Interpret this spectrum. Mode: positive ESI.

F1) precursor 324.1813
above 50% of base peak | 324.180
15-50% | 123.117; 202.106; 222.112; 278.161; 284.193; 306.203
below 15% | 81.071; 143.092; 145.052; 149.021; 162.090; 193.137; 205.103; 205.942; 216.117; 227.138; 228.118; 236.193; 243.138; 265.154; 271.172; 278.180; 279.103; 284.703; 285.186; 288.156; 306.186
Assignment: Ion formula probably C17H26NO5+. Elutes at 14.4 min.

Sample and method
Acquired on: TripleTOF 5600
Method: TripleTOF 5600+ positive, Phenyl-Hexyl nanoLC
Material: culture medium
Run type: medium control
Treatment: 5.13 M NaCl
Study: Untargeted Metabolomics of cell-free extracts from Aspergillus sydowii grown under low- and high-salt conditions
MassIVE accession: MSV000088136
